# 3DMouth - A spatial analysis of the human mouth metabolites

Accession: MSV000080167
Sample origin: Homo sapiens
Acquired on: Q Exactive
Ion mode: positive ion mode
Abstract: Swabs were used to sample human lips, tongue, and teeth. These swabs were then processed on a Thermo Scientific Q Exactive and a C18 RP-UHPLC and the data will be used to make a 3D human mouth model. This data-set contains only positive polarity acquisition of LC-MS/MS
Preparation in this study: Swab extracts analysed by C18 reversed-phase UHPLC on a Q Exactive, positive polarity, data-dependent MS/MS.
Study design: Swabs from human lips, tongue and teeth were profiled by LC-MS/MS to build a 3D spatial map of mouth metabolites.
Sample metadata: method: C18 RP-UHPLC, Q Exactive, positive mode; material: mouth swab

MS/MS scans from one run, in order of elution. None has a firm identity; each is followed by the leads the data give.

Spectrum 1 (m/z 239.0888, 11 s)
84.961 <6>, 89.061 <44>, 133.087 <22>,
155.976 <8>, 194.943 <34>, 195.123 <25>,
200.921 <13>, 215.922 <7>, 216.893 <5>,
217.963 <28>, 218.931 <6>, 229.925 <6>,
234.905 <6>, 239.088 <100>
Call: Ion formula probably C10H16NaO5+. Another ion of the same compound would help confirm this.

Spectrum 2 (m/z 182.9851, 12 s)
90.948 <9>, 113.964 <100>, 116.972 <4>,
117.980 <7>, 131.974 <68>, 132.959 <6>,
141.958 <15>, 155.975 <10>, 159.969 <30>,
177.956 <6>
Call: Likely inorganic or metal-containing ion. Estimated probability 0.80.

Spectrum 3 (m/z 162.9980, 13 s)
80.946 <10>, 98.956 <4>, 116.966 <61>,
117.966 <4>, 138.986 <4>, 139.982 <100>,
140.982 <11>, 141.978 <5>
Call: Likely inorganic or metal-containing ion. Estimated probability 0.80.

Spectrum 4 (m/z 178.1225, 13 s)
88.023 <3>, 91.055 <14> = C7H7+, 119.049 <46> = C8H7O+,
120.054 <4>, 121.066 <2> = C8H9O+, 131.976 <2>,
132.103 <3>, 132.959 <4>, 155.975 <12>,
172.955 <3>, 174.985 <11>, 178.122 <100> = precursor
Call: The ion is C11H16NO+. This scan alone may not settle the call. Estimated probability 0.98.

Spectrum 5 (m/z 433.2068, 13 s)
83.050 <7> = C5H7O+, 111.044 <14> = C6H7O2+, 127.075 <4> = C7H11O2+,
129.055 <5> = C6H9O3+, 155.070 <100> = C8H11O3+, 156.073 <10>,
173.081 <20> = C8H13O4+, 217.107 <16> = C10H17O5+, 389.180 <8> = C18H29O9+,
433.206 <32> = precursor
Call: Tentatively 1,4,7,14,17,20-hexaoxacyclohexacosane-8,13,21,26-tetrone, O=C1CCCCC(=O)OCCOCCOC(=O)CCCCC(=O)OCCOCCO1 (C20H32O10, [M+H]+). Class: Carboxylic acids and derivatives. Estimated probability 0.67.
Possible structures for C20H32O10 [M+H]+ (probability): 1,4,7,14,17,20-hexaoxacyclohexacosane-8,13,21,26-tetrone, O=C1CCCCC(=O)OCCOCCOC(=O)CCCCC(=O)OCCOCCO1: 0.67; something else: 0.33

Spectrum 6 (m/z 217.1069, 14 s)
83.050 <16> = C5H7O+, 89.060 <10> = C4H9O2+, 101.060 <15> = C5H9O2+,
111.044 <55> = C6H7O2+, 129.055 <29> = C6H9O3+, 155.070 <100> = C8H11O3+,
156.073 <10>, 173.081 <84> = C8H13O4+, 174.084 <9>,
194.943 <48>, 195.944 <6>, 199.096 <8> = C10H15O4+,
212.954 <6>, 217.106 <83> = precursor
Call: Ion formula probably C10H17O5+. Estimated probability 0.86.

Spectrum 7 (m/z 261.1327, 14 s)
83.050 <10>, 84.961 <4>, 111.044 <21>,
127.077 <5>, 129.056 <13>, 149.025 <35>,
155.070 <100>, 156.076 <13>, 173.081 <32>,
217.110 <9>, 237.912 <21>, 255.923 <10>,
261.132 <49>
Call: Reads as magnesium adduct ion (MgC12H19N3O2+). Estimated probability 0.65.

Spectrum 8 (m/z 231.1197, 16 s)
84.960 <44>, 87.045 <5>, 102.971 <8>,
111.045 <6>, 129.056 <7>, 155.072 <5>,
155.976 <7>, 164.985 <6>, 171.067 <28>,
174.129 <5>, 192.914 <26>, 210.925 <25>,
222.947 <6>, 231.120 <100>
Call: Ion formula probably C9H20NaO5+. This scan alone may not settle the call. Much of the strong signal is not assigned to this ion.

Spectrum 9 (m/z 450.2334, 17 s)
111.046 <13> = C6H7O2+, 155.070 <100> = C8H11O3+, 156.074 <11>,
173.081 <23> = C8H13O4+, 217.107 <20> = C10H17O5+, 389.180 <13> = C18H29O9+,
433.206 <93> = C20H33O10+, 434.210 <30>
Call: Likely 1,4,7,14,17,20-hexaoxacyclohexacosane-8,13,21,26-tetrone, O=C1CCCCC(=O)OCCOCCOC(=O)CCCCC(=O)OCCOCCO1 (C20H32O10, [M+NH4]+). Class: Carboxylic acids and derivatives. Estimated probability 0.74.
Possible structures for C20H32O10 [M+NH4]+ (probability): 1,4,7,14,17,20-hexaoxacyclohexacosane-8,13,21,26-tetrone, O=C1CCCCC(=O)OCCOCCOC(=O)CCCCC(=O)OCCOCCO1: 0.74; something else: 0.26

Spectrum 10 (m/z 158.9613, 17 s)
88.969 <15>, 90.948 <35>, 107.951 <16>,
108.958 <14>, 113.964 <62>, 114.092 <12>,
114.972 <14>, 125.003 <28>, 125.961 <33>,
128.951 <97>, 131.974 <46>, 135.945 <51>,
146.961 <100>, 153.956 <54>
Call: Likely inorganic or metal-containing ion. Estimated probability 0.80.

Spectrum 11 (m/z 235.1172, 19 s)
89.061 <8> = C4H9O2+, 95.087 <9> = C7H11+, 101.061 <28> = C5H9O2+,
109.089 <6>, 111.046 <37> = C6H7O2+, 128.072 <11>,
129.056 <29> = C6H9O3+, 155.070 <47> = C8H11O3+, 173.083 <100> = C8H13O4+,
179.109 <15>, 183.101 <7>, 193.099 <25>,
213.925 <7>, 217.110 <45> = C10H17O5+
Call: [M+H]+ of C10H18O6; a weak lead is 6-[2-(2-hydroxyethoxy)ethoxy]-6-oxohexanoic acid, O=C(O)CCCCC(=O)OCCOCCO or something close to it. Estimated probability 0.51.
Possible structures for C10H18O6 [M+H]+ (probability): 6-[2-(2-hydroxyethoxy)ethoxy]-6-oxohexanoic acid, O=C(O)CCCCC(=O)OCCOCCO: 0.32; bis(2-hydroxyethyl) hexanedioate, O=C(CCCCC(=O)OCCO)OCCO: 0.18; something else: 0.50

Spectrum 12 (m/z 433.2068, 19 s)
83.050 <7> = C5H7O+, 111.044 <14> = C6H7O2+, 127.075 <4> = C7H11O2+,
129.055 <6> = C6H9O3+, 155.070 <100> = C8H11O3+, 156.073 <9>,
173.081 <22> = C8H13O4+, 217.107 <16> = C10H17O5+, 389.180 <8> = C18H29O9+,
433.206 <38> = precursor
Call: Tentatively 1,4,7,14,17,20-hexaoxacyclohexacosane-8,13,21,26-tetrone, O=C1CCCCC(=O)OCCOCCOC(=O)CCCCC(=O)OCCOCCO1 (C20H32O10, [M+H]+). Class: Carboxylic acids and derivatives. Estimated probability 0.67.
Possible structures for C20H32O10 [M+H]+ (probability): 1,4,7,14,17,20-hexaoxacyclohexacosane-8,13,21,26-tetrone, O=C1CCCCC(=O)OCCOCCOC(=O)CCCCC(=O)OCCOCCO1: 0.67; something else: 0.33

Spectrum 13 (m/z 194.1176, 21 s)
89.061 <12>, 107.051 <3> = C7H7O+, 109.959 <13>,
135.046 <52> = C8H7O2+, 136.047 <6>, 141.970 <4>,
142.980 <6>, 144.997 <7>, 170.973 <10>,
171.959 <4>, 172.992 <10>, 177.066 <4>,
190.956 <4>, 194.117 <100> = precursor
Call: Ion formula probably C11H16NO2+. Estimated probability 0.60.

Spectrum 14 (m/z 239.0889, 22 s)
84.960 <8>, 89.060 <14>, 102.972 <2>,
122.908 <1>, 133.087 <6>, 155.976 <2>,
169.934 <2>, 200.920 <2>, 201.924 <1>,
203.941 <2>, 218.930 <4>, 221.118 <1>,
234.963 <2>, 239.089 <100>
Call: Likely inorganic or metal-containing ion. This scan alone may not settle the call. Estimated probability 0.78.

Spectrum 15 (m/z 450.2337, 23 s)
83.051 <5> = C5H7O+, 111.044 <10> = C6H7O2+, 155.070 <100> = C8H11O3+,
156.076 <7>, 173.081 <23> = C8H13O4+, 217.107 <19> = C10H17O5+,
389.181 <9> = C18H29O9+, 433.206 <82> = C20H33O10+, 434.210 <24>,
435.221 <6>
Call: Likely 1,4,7,14,17,20-hexaoxacyclohexacosane-8,13,21,26-tetrone, O=C1CCCCC(=O)OCCOCCOC(=O)CCCCC(=O)OCCOCCO1 (C20H32O10, [M+NH4]+). Class: Carboxylic acids and derivatives. Estimated probability 0.74.
Possible structures for C20H32O10 [M+NH4]+ (probability): 1,4,7,14,17,20-hexaoxacyclohexacosane-8,13,21,26-tetrone, O=C1CCCCC(=O)OCCOCCOC(=O)CCCCC(=O)OCCOCCO1: 0.74; something else: 0.26

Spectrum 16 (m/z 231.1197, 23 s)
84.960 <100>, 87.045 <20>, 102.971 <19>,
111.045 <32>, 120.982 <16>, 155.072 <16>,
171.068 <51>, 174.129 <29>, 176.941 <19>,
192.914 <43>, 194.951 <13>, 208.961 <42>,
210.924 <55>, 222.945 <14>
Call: Ion formula probably C9H20NaO5+. This scan alone may not settle the call.

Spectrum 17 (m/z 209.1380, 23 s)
84.961 <10>, 87.045 <8> = C4H7O2+, 89.060 <73> = C4H9O2+,
103.076 <100> = C5H11O2+ (*CCOCCOC), 104.081 <5>, 133.088 <21> = C6H13O3+,
144.999 <5>, 185.929 <4>, 190.937 <9>,
190.955 <7>, 200.921 <27>, 203.941 <24>
Call: Likely COCCOCCOCCOCCO (C9H20O5, [M+H]+). Class: Organooxygen compounds. Estimated probability 0.75.
Possible structures for C9H20O5 [M+H]+ (probability): COCCOCCOCCOCCO: 0.75; something else: 0.25

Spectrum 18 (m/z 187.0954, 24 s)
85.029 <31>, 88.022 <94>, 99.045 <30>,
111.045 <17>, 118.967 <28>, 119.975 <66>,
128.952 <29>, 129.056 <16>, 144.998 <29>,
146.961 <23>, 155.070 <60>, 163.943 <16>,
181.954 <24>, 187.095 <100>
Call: The ion is C9H15O4+. This scan alone may not settle the call. Much of the strong signal is not assigned to this ion.

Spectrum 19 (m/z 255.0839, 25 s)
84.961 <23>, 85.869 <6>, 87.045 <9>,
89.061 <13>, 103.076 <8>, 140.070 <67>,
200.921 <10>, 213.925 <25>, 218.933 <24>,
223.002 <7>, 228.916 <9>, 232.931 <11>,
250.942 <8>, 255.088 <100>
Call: Ion formula probably C10H16NaO6+. Another ion of the same compound would help confirm this. Much of the strong signal is not assigned to this ion.

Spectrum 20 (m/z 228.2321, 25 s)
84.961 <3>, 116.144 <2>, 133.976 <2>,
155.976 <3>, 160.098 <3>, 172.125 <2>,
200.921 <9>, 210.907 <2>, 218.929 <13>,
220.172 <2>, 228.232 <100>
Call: Ion formula probably C14H30NO+. This scan alone may not settle the call.

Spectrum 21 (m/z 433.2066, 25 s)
83.050 <6> = C5H7O+, 111.044 <13> = C6H7O2+, 127.075 <4> = C7H11O2+,
129.055 <6> = C6H9O3+, 155.070 <100> = C8H11O3+, 156.073 <11>,
173.081 <24> = C8H13O4+, 217.107 <16> = C10H17O5+, 389.180 <9> = C18H29O9+,
433.206 <41> = precursor
Call: Tentatively 1,4,7,14,17,20-hexaoxacyclohexacosane-8,13,21,26-tetrone, O=C1CCCCC(=O)OCCOCCOC(=O)CCCCC(=O)OCCOCCO1 (C20H32O10, [M+H]+). Class: Carboxylic acids and derivatives. Estimated probability 0.67.
Possible structures for C20H32O10 [M+H]+ (probability): 1,4,7,14,17,20-hexaoxacyclohexacosane-8,13,21,26-tetrone, O=C1CCCCC(=O)OCCOCCOC(=O)CCCCC(=O)OCCOCCO1: 0.67; something else: 0.33

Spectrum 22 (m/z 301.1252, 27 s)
75.946 <3>, 84.961 <5>, 89.061 <4> = C4H9O2+,
95.086 <3>, 102.093 <21> = C5H12NO+, 111.045 <4> = C6H7O2+,
202.111 <16>, 301.125 <100> = precursor
Call: Ion formula probably C10H17N6O5+. Another ion of the same compound would help confirm this. Estimated probability 0.61.

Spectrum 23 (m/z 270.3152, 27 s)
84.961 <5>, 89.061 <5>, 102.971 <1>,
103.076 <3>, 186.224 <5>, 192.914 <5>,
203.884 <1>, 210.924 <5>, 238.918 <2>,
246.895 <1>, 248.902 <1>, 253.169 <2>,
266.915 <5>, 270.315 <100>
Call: The ion is C18H40N+. This scan alone may not settle the call.

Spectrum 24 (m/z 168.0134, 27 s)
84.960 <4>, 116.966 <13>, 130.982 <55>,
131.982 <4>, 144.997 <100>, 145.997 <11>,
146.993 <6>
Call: Likely inorganic or metal-containing ion. This scan alone may not settle the call. Estimated probability 0.78.

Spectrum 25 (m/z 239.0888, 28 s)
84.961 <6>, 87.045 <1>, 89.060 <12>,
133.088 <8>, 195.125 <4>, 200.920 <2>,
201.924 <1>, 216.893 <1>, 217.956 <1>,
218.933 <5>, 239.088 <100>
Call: The ion is C10H16NaO5+. Another ion of the same compound would help confirm this.

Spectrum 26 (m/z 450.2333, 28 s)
111.044 <9> = C6H7O2+, 155.070 <100> = C8H11O3+, 156.076 <7>,
173.081 <23> = C8H13O4+, 217.107 <16> = C10H17O5+, 389.180 <10> = C18H29O9+,
433.207 <82> = C20H33O10+, 434.210 <21>
Call: Likely 1,4,7,14,17,20-hexaoxacyclohexacosane-8,13,21,26-tetrone, O=C1CCCCC(=O)OCCOCCOC(=O)CCCCC(=O)OCCOCCO1 (C20H32O10, [M+NH4]+). Class: Carboxylic acids and derivatives. Estimated probability 0.74.
Possible structures for C20H32O10 [M+NH4]+ (probability): 1,4,7,14,17,20-hexaoxacyclohexacosane-8,13,21,26-tetrone, O=C1CCCCC(=O)OCCOCCOC(=O)CCCCC(=O)OCCOCCO1: 0.74; something else: 0.26

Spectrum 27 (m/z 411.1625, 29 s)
114.937 <1>, 189.019 <1>, 301.145 <3> = C16H22NaO4+,
411.162 <100> = precursor
Call: Tentatively 1,4,7,14,17-pentaoxacyclotricosane-8,13,18,23-tetrone, O=C1CCCCC(=O)OCCOC(=O)CCCCC(=O)OCCOCCO1 (C18H28O9, [M+Na]+). Another ion of the same compound would help confirm this. Estimated probability 0.60.

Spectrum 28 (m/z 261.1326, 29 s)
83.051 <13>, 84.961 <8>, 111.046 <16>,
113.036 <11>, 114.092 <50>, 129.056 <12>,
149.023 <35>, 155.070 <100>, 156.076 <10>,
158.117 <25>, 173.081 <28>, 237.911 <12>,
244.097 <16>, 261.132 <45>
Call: Reads as magnesium adduct ion (MgC12H19N3O2+). Estimated probability 0.65.

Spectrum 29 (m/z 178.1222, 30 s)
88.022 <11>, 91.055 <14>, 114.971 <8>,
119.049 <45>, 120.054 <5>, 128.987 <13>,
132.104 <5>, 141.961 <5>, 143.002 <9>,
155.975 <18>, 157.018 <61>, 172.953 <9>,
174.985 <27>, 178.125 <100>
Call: Ion formula probably C11H16NO+. This scan alone may not settle the call.
